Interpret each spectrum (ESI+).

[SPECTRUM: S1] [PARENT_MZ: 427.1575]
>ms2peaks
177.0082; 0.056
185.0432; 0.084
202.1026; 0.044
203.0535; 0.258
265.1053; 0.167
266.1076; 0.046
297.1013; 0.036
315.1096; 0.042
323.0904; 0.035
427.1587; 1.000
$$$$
Tentative composition C18H28NaO10+. A better scan would help confirm this. Elutes at 3.2 min.

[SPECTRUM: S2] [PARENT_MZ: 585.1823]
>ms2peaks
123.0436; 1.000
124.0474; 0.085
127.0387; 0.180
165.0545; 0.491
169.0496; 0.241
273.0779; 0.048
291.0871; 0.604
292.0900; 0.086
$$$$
[M+H]+ of C26H32O15; a weak lead is 3-hydroxyphloretin 2'-O-xylosylglucoside, O=C(CCc1ccc(O)c(O)c1)c1c(O)cc(O)cc1OC1OC(COC2OCC(O)C(O)C2O)C(O)C(O)C1O or something close to it. Class: Flavonoids. Elutes at 3.2 min.
Assigned peaks: 123.0436 C7H7O2+; 127.0387 C6H7O3+; 165.0545 C9H9O3+; 169.0496 C8H9O4+; 291.0871 C15H15O6+

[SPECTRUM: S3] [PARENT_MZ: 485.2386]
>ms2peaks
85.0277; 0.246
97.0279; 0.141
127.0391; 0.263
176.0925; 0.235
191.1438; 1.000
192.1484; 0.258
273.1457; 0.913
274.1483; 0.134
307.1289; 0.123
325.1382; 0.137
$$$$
Low-mass fragments fit 127.0391 C6H7O3+, 85.0277 C4H5O2+. Formula: undetermined. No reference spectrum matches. Elutes at 3.3 min.

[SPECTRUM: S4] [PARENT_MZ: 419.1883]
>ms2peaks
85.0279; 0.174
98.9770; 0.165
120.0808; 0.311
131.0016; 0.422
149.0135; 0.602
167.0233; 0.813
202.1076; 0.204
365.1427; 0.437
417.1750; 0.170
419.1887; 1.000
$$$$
Low-mass fragments fit 120.0808 C8H10N+, 85.0279 C4H5O2+. Formula: undetermined. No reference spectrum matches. Elutes at 3.3 min.

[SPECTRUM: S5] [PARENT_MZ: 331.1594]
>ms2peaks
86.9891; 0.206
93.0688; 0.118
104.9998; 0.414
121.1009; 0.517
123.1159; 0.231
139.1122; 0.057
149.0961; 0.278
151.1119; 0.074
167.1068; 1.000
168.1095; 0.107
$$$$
Low-mass fragments fit 167.1068 C10H15O2+, 151.1119 C10H15O+, 139.1122 C9H15O+, 121.1009 C9H13+. Formula: undetermined. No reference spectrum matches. Elutes at 3.3 min.

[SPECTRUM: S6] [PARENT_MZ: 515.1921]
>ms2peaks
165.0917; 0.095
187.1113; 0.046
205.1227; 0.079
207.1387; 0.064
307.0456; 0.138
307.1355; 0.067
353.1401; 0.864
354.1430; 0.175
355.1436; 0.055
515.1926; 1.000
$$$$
Tentative composition C22H36NaO10S+. Elutes at 3.3 min.
Assigned peaks: 165.0917 C10H13O2+; 187.1113 C13H15O+; 205.1227 C13H17O2+; 207.1387 C13H19O2+; 307.0456 C9H16NaO8S+; 353.1401 C16H26NaO5S+; 515.1926 C22H36NaO10S+ (precursor)

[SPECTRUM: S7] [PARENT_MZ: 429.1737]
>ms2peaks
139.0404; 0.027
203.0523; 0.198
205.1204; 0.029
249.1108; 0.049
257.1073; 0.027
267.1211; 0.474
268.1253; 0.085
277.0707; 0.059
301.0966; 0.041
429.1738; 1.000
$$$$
Likely formula C18H30O10 ([M+Na]+, ion C18H30NaO10+). A better scan would help confirm this. Elutes at 3.3 min.
Assigned peaks: 203.0523 C6H12NaO6+; 205.1204 C11H18NaO2+; 267.1211 C12H20NaO5+; 429.1738 C18H30NaO10+ (precursor)
Structure candidates for C18H30O10 [M+Na]+, most likely first: CC(CC=CCC(C)C(CC(=O)O)OC1OC(CO)C(O)C(O)C1O)C(=O)O: 0.10; not listed: 0.90

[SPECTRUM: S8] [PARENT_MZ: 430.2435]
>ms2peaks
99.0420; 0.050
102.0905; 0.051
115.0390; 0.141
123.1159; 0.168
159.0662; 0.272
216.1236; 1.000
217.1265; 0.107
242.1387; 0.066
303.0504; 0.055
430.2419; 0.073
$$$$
Low-mass fragments fit 159.0662 C8H7N4+, 115.0390 C5H7O3+. Formula: undetermined. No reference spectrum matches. Elutes at 3.4 min.

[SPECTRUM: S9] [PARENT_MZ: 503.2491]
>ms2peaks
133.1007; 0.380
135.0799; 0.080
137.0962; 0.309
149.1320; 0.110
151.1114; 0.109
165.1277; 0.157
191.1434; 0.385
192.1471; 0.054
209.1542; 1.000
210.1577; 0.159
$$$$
[M+H]+ of C24H38O11; a weak lead is CC1=C(C=CC(C)OC2OC(COC3OCC(O)C(O)C3O)C(O)C(O)C2O)C(C)(C)CC(=O)C1 or something close to it. Elutes at 3.4 min.
Assigned peaks: 133.1007 C10H13+; 135.0799 C9H11O+; 137.0962 C9H13O+; 149.1320 C11H17+; 151.1114 C10H15O+; 165.1277 C11H17O+; 191.1434 C13H19O+; 209.1542 C13H21O2+
Structure candidates for C24H38O11 [M+H]+, most likely first: CC1=C(C=CC(C)OC2OC(COC3OCC(O)C(O)C3O)C(O)C(O)C2O)C(C)(C)CC(=O)C1: 0.25; CC1=CC(=O)CC(C)(C)C1C=CC(C)OC1OC(COC2OC(CO)C(O)C2O)C(O)C(O)C1O: 0.07; CC1=C(C=CC(C)OC2OC(CO)C(O)C(O)C2OC2OCC(O)(CO)C2O)C(C)(C)CC(=O)C1: 0.05; 3-Oxo-alpha-ionol 9-[apiosyl-(1->6)-glucoside], CC1=CC(=O)CC(C)(C)C1C=CC(C)OC1OC(COC2OCC(O)(CO)C2O)C(O)C(O)C1O: 0.03; not listed: 0.60

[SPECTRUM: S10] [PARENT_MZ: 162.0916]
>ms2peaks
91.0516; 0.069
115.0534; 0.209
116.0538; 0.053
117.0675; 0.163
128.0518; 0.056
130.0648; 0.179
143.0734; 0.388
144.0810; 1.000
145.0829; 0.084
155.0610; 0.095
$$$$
Likely Indole-3-ethanol, OCCc1c[nH]c2ccccc12 (C10H11NO, [M+H]+). Class: Indoles and derivatives. Elutes at 3.4 min.
Assigned peaks: 115.0534 C9H7+ loss of CH5NO; 130.0648 C9H8N+ indolylmethyl (quinolinium); 143.0734 C10H9N+•; 144.0810 C10H10N+ loss of H2O
Structure candidates for C10H11NO [M+H]+, most likely first: Indole-3-ethanol, OCCc1c[nH]c2ccccc12: 0.77; not listed: 0.23

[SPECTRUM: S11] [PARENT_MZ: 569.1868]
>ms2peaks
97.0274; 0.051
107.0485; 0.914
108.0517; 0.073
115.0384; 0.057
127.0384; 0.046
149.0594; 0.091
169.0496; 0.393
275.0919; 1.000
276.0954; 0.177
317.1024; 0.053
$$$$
Likely formula C26H32O14 ([M+H]+, ion C26H33O14+). Class: Flavonoids. Elutes at 3.5 min.
Assigned peaks: 97.0274 C5H5O2+; 107.0485 C7H7O+; 115.0384 C5H7O3+; 127.0384 C6H7O3+; 149.0594 C9H9O2+; 169.0496 C8H9O4+; 275.0919 C15H15O5+; 317.1024 C17H17O6+
Structure candidates for C26H32O14 [M+H]+, most likely first: O=C(CCc1ccc(O)cc1)c1c(O)cc(O)cc1OC1OC(COC2OCC(O)C(O)C2O)C(O)C(O)C1O: 0.30; Phloretin xylosyl-galactoside, O=C(CCc1ccc(O)cc1)c1c(O)cc(O)cc1OC1OC(CO)C(O)C(O)C1OC1OC(CO)C(O)C1O: 0.04; not listed: 0.66

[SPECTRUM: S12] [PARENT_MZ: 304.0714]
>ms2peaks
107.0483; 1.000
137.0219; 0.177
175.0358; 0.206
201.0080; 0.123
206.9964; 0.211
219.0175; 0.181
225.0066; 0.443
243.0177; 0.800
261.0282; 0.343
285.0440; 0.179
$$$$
Likely calcium adduct ion: CaC10H18NO7+. Elutes at 3.5 min.

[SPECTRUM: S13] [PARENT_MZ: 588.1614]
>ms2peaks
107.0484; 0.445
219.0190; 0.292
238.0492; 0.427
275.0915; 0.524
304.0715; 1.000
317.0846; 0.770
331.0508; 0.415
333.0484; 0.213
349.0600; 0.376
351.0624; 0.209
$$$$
Formula: undetermined. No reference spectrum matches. Elutes at 3.5 min.

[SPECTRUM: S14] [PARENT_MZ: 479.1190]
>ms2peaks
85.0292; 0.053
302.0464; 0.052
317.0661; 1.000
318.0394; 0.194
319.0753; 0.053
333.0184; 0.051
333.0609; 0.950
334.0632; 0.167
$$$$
The ion is C22H23O12+. A better scan would help confirm this. Elutes at 3.5 min.
Assigned peaks: 85.0292 C4H5O2+; 317.0661 C16H13O7+; 333.0609 C16H13O8+

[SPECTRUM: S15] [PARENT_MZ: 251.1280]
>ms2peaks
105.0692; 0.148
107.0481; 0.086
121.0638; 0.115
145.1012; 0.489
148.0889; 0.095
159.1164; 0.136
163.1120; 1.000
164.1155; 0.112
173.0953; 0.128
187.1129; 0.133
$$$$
Likely formula C14H18O4 ([M+H]+, ion C14H19O4+). Elutes at 3.6 min.
Assigned peaks: 105.0692 C8H9+; 107.0481 C7H7O+; 121.0638 C8H9O+; 145.1012 C11H13+; 159.1164 C12H15+ loss of C2H4O4; 163.1120 C11H15O+ loss of C3H4O3; 173.0953 C12H13O+ loss of C2H6O3

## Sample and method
Source given for the study: food metagenome
Mass spectrometer: maXis
Latitude and longitude as deposited: 33.03 N, 116.58 W
Method: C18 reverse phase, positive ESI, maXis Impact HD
Material: particulate matter from fermenting juice
Extract: methanol
Strain: apple variety Newtown Pippen
Time: day 21 of fermentation
Project: GFOP - Food - Plate1-26;28
